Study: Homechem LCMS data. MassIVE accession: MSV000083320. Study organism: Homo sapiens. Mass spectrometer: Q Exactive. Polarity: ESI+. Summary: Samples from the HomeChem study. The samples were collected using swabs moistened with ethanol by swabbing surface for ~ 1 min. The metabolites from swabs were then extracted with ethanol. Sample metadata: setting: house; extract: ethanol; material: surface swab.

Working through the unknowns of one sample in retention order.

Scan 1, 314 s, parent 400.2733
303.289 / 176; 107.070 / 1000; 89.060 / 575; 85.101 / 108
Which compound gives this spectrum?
Tentatively 2-(2-tetradecoxyethoxy)ethyl hydrogen sulfate, CCCCCCCCCCCCCCOCCOCCOS(=O)(=O)O or a related isomer (C18H38O6S, [M+NH4]+). Class: Organic sulfuric acids and derivatives.
Peak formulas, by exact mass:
  85.101 C6H13+
  89.060 C4H9O2+
  107.070 C4H11O3+
  303.289 C18H39O3+ (loss of H3NO3S)
Candidates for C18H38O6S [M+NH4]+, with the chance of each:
  2-(2-tetradecoxyethoxy)ethyl hydrogen sulfate, CCCCCCCCCCCCCCOCCOCCOS(=O)(=O)O (61%)
  none of these (39%)

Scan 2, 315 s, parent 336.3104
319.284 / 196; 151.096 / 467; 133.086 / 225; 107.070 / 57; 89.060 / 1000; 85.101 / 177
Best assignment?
Likely Triethylene Glycol Monododecyl Ether, CCCCCCCCCCCCOCCOCCOCCO or a close isomer (C18H38O4, [M+NH4]+). Class: Organooxygen compounds.
Peak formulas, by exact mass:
  85.101 C6H13+
  107.070 C4H11O3+
  151.096 C6H15O4+ (loss of C12H27N)
  319.284 C18H39O4+ (loss of NH3)
Candidates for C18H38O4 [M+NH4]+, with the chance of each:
  Triethylene Glycol Monododecyl Ether, CCCCCCCCCCCCOCCOCCOCCO (72%)
  2-[2-[2-(10-methylundecoxy)ethoxy]ethoxy]ethanol, CC(C)CCCCCCCCCOCCOCCOCCO (6%)
  2-[2-[2-(3-methylundecoxy)ethoxy]ethoxy]ethanol, CCCCCCCCC(C)CCOCCOCCOCCO (5%)
  2-[2-[2-(9-methylundecoxy)ethoxy]ethoxy]ethanol, CCC(C)CCCCCCCCOCCOCCOCCO (4%)
  2-[2-[2-(5-methylundecoxy)ethoxy]ethoxy]ethanol, CCCCCCC(C)CCCCOCCOCCOCCO (3%)
  none of these (10%)

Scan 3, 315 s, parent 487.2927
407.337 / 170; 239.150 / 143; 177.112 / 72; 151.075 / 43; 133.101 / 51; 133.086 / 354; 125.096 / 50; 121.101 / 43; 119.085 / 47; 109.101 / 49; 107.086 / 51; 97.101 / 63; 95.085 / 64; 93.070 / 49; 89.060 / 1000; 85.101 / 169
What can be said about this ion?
Tentatively C12-alkyl-5-ethoxy-sulfate, CCCCCCCCCCCCOCCOCCOCCOCCOCCOS(=O)(=O)O or a related isomer (C22H46O9S, [M+H]+). Class: Organic sulfuric acids and derivatives.
Peak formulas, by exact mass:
  85.101 C6H13+
  89.060 C4H9O2+
  93.070 C7H9+
  95.085 C7H11+
  97.101 C7H13+
  107.086 C8H11+
  109.101 C8H13+
  119.085 C9H11+
  121.101 C9H13+
  125.096 C8H13O+
  151.075 C9H11O2+
  177.112 C8H17O4+
  239.150 C10H23O6+
  407.337 C22H47O6+ (loss of SO3)
Candidates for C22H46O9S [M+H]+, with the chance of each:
  C12-alkyl-5-ethoxy-sulfate, CCCCCCCCCCCCOCCOCCOCCOCCOCCOS(=O)(=O)O (58%)
  none of these (42%)

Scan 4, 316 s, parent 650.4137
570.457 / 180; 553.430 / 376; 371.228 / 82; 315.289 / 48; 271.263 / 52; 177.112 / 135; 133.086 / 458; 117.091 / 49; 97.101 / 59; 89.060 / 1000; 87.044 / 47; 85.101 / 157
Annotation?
Tentatively CCCCCCCCCCCCCOCCOCCOCCOCCOCCOCCOCCOCCOS(=O)(=O)O or a related isomer (C29H60O12S, [M+NH4]+). Class: Organic sulfuric acids and derivatives.
Peak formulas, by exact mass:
  85.101 C6H13+
  87.044 C4H7O2+
  89.060 C4H9O2+
  97.101 C7H13+
  117.091 C6H13O2+
  177.112 C8H17O4+
  271.263 C17H35O2+
  315.289 C19H39O3+
  371.228 C16H35O9+
  553.430 C29H61O9+ (loss of H3NO3S)
Candidates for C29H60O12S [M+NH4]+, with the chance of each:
  CCCCCCCCCCCCCOCCOCCOCCOCCOCCOCCOCCOCCOS(=O)(=O)O (40%)
  none of these (60%)

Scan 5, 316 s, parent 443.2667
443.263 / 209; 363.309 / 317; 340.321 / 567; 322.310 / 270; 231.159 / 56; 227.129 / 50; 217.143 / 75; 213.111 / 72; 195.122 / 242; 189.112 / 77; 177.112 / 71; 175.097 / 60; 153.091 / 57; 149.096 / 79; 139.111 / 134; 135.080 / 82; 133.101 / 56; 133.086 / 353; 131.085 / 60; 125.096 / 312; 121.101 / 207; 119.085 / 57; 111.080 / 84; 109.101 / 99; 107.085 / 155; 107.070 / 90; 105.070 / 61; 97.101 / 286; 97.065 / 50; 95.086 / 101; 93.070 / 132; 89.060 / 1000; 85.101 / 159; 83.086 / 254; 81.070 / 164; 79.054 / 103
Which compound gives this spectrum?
Tentative composition C20H43O8S+.
Peak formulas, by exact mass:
  79.054 C6H7+
  81.070 C6H9+
  83.086 C6H11+
  85.101 C6H13+
  89.060 C4H9O2+
  93.070 C7H9+
  95.086 C7H11+
  97.065 C6H9O+
  97.101 C7H13+
  105.070 C8H9+
  107.070 C4H11O3+
  107.085 C8H11+
  109.101 C8H13+
  111.080 C7H11O+
  119.085 C9H11+
  121.101 C9H13+
  125.096 C8H13O+
  131.085 C10H11+
  135.080 C9H11O+
  139.111 C9H15O+
  149.096 C10H13O+
  153.091 C9H13O2+
  175.097 C8H15O4+
  177.112 C8H17O4+
  189.112 C9H17O4+
  195.122 C8H19O5+
  213.111 C11H17O4+
  217.143 C11H21O4+
  231.159 C12H23O4+
  363.309 C20H43O5+ (loss of SO3)
  443.263 C20H43O8S+ precursor
Candidates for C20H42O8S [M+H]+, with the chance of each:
  CCCCCCCCCCCCOCCOCCOCCOCCOS(=O)(=O)O (38%)
  none of these (62%)

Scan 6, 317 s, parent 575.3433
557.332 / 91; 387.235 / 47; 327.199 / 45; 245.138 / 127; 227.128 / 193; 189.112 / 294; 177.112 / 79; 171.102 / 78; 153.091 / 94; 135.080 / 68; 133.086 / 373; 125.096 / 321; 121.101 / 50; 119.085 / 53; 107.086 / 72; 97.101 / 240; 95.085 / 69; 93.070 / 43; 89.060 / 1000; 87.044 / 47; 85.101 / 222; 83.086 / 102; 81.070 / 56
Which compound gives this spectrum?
Tentative composition C29H51O11+. Another ion of the same compound would help confirm this.
Peak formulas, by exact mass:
  81.070 C6H9+
  83.086 C6H11+
  85.101 C6H13+
  87.044 C4H7O2+
  89.060 C4H9O2+
  93.070 C7H9+
  95.085 C7H11+
  97.101 C7H13+
  107.086 C8H11+
  119.085 C9H11+
  121.101 C9H13+
  125.096 C8H13O+
  135.080 C9H11O+
  153.091 C9H13O2+
  171.102 C9H15O3+
  177.112 C8H17O4+
  189.112 C9H17O4+
  227.128 C12H19O4+
  245.138 C12H21O5+
  557.332 C29H49O10+ (loss of H2O)

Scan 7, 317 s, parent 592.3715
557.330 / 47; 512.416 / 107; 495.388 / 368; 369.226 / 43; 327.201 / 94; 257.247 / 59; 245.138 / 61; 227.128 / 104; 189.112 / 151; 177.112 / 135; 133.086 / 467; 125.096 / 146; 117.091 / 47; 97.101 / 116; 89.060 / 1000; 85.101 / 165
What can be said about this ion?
Tentatively CCCCCCCCCCCCOCCOCCOCCOCCOCCOCCOCCOS(=O)(=O)O or a related isomer (C26H54O11S, [M+NH4]+). Class: Organic sulfuric acids and derivatives.
Peak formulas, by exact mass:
  85.101 C6H13+
  89.060 C4H9O2+
  97.101 C7H13+
  117.091 C6H13O2+
  125.096 C8H13O+
  177.112 C8H17O4+
  189.112 C9H17O4+
  227.128 C12H19O4+
  245.138 C12H21O5+
  257.247 C16H33O2+
  327.201 C14H31O8+
  495.388 C26H55O8+ (loss of H3NO3S)
Candidates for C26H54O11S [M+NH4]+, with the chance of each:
  CCCCCCCCCCCCOCCOCCOCCOCCOCCOCCOCCOS(=O)(=O)O (55%)
  none of these (45%)

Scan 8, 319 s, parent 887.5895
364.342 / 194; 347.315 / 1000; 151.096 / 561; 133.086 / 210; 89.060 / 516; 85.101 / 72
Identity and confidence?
Fragments with one fitting formula: 151.096 C6H15O4+, 89.060 C4H9O2+, 85.101 C6H13+.

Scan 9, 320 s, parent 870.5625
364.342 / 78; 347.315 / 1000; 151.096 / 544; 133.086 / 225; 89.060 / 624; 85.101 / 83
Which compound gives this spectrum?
Tentatively 2-[2-(2-tetradecoxyethoxy)ethoxy]ethyl hydrogen sulfate, CCCCCCCCCCCCCCOCCOCCOCCOS(=O)(=O)O or a related isomer (C20H42O7S, [2M+NH4]+). Class: Organic sulfuric acids and derivatives. Another ion of the same compound would help confirm this.
Peak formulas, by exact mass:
  85.101 C6H13+
  89.060 C4H9O2+
  151.096 C6H15O4+
  347.315 C20H43O4+

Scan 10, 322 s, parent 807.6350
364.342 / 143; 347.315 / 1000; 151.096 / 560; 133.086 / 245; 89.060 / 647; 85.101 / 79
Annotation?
Fragments with one fitting formula: 151.096 C6H15O4+, 89.060 C4H9O2+, 85.101 C6H13+.

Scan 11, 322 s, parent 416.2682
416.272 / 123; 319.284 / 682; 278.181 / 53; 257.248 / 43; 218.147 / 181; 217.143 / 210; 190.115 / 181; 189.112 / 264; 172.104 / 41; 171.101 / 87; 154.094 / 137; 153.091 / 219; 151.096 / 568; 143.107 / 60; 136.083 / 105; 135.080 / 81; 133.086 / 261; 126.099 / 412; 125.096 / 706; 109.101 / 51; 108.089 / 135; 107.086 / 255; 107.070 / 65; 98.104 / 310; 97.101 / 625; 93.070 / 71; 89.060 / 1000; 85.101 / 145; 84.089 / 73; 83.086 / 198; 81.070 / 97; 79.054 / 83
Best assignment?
Tentatively 2-[2-(2-dodecoxyethoxy)ethoxy]ethyl hydrogen sulfate, CCCCCCCCCCCCOCCOCCOCCOS(=O)(=O)O or a related isomer (C18H38O7S, [M+NH4]+). Class: Organic sulfuric acids and derivatives. A better scan would help confirm this.
Peak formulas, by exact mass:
  79.054 C6H7+
  81.070 C6H9+
  83.086 C6H11+
  85.101 C6H13+
  89.060 C4H9O2+
  93.070 C7H9+
  97.101 C7H13+
  107.070 C4H11O3+
  107.086 C8H11+
  109.101 C8H13+
  125.096 C8H13O+
  135.080 C9H11O+
  143.107 C8H15O2+
  151.096 C6H15O4+
  153.091 C9H13O2+
  171.101 C9H15O3+
  189.112 C9H17O4+
  217.143 C11H21O4+ (loss of C7H21NO3S)
  257.248 C16H33O2+ (loss of C2H9NO5S)
  319.284 C18H39O4+ (loss of H3NO3S)
  416.272 C18H42NO7S+ precursor
Candidates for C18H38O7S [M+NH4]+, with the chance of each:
  2-[2-(2-dodecoxyethoxy)ethoxy]ethyl hydrogen sulfate, CCCCCCCCCCCCOCCOCCOCCOS(=O)(=O)O (60%)
  none of these (40%)

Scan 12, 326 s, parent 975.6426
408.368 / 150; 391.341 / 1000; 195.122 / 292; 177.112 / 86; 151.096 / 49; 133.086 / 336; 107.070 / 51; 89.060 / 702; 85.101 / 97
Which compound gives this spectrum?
Fragments with one fitting formula: 107.070 C4H11O3+, 89.060 C4H9O2+, 85.101 C6H13+.

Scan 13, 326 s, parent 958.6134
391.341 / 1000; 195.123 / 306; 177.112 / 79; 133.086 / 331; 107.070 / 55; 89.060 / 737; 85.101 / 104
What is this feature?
Ion C44H96NO16S2+, likely [2M+NH4]+ of C22H46O8S; structure open. Class: Organic sulfuric acids and derivatives. Another ion of the same compound would help confirm this.
Peak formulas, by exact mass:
  85.101 C6H13+
  89.060 C4H9O2+
  107.070 C4H11O3+
  177.112 C8H17O4+
  195.123 C8H19O5+
  391.341 C22H47O5+

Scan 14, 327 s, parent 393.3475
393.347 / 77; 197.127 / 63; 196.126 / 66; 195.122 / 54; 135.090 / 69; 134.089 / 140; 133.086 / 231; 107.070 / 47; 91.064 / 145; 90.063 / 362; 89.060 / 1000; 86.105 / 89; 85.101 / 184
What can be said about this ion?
Fragments with one fitting formula: 89.060 C4H9O2+, 85.101 C6H13+.

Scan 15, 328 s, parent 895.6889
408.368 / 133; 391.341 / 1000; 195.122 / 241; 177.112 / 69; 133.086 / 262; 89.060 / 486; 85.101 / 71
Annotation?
Fragments with one fitting formula: 89.060 C4H9O2+, 85.101 C6H13+.
